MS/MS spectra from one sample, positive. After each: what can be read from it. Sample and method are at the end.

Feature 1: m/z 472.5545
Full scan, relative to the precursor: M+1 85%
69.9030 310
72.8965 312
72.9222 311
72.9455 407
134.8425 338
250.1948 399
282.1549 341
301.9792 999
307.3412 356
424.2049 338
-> Reads as inorganic or metal-containing ion. (p = 0.65). Retention 10.5 min. Collision energy 35.

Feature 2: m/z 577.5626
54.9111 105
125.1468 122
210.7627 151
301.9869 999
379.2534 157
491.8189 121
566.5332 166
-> Reads as inorganic or metal-containing ion. (p = 0.65). Retention 10.9 min. Collision energy 35.

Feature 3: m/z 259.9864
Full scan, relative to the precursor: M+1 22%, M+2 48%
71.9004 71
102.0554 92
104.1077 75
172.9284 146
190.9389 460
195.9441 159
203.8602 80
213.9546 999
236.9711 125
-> Reads as inorganic or metal-containing ion. (p = 0.80). Retention 11.1 min. Collision energy 35.

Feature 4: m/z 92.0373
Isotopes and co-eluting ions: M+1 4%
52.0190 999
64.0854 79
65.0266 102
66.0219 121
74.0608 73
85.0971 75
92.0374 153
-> Mass differences fit HCN to 65.0266. Retention 12.6 min. Collision energy 35.

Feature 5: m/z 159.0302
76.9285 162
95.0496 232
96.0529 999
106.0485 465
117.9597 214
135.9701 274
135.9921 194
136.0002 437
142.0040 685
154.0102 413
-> Composition C6H8NO2S+; not identified further. The selected precursor is its M+1 isotope peak. The spectrum may be mixed. Retention 13.3 min. Collision energy 35.

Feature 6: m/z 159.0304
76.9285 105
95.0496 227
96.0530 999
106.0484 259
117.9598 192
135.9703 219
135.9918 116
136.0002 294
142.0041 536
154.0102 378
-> Composition C6H8NO2S+; not identified further. The selected precursor is its M+1 isotope peak. The spectrum may be mixed. Retention 14.0 min. Collision energy 35.

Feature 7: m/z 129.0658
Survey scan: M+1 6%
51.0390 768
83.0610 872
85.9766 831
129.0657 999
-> Composition C5H9N2O2+; not identified further. Retention 14.6 min. Collision energy 35.

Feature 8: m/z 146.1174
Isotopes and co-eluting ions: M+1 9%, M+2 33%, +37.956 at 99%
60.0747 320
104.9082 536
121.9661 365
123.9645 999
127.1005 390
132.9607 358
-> Composition C7H16NO2+; not identified further. Much of the strong signal is not assigned to this ion. Retention 14.6 min. Collision energy 35.

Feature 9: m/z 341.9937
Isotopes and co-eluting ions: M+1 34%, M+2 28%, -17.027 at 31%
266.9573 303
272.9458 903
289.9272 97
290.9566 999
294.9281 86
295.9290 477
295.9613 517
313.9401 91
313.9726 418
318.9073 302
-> Reads as inorganic or metal-containing ion. (p = 0.80). Retention 15.9 min. Collision energy 35.

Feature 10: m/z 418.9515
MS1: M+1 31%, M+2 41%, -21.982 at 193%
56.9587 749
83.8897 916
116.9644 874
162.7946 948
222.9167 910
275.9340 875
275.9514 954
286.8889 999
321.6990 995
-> Reads as inorganic or metal-containing ion. (p = 0.65). Retention 19.2 min. Collision energy 35.

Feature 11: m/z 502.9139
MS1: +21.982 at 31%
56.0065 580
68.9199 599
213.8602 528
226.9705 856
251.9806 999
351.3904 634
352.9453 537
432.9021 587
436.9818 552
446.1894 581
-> Reads as inorganic or metal-containing ion. (p = 0.65). Retention 20.8 min. Collision energy 35.

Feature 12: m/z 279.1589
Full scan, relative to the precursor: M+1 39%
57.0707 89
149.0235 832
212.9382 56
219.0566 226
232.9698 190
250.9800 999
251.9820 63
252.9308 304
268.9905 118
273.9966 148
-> Composition C16H23O4+; not identified further. Much of the strong signal is not assigned to this ion. Retention 21.6 min. Collision energy 35.

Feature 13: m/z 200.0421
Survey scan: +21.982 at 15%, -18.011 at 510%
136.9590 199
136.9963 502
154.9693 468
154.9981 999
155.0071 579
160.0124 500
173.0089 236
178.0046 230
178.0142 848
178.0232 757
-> Unknown. Retention 21.8 min. Collision energy 35.

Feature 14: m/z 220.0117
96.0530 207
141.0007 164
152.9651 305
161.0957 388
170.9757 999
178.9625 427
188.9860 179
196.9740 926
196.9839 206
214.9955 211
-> Reads as inorganic or metal-containing ion. (p = 0.65). Retention 23.3 min. Collision energy 35.

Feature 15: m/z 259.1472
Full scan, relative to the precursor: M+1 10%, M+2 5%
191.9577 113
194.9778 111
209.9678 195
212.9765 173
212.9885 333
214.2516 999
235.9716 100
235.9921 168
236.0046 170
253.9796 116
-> Unassigned. Retention 23.5 min. Collision energy 35.

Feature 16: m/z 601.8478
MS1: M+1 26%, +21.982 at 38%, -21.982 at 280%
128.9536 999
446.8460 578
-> Reads as inorganic or metal-containing ion. (p = 0.80). Retention 24.8 min. Collision energy 35.

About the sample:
MS platform: Q Exactive
Sample: material: marine particulate matter on filter; treatment: 13C7,15N-labelled homarine; latitude and longitude as deposited: 48.15 N, 123.01 W; time: 0 hours; dose: 90 nM; setting: Puget Sound seawater, 8 m depth, summer; method: HILIC positive mode DDA
Title: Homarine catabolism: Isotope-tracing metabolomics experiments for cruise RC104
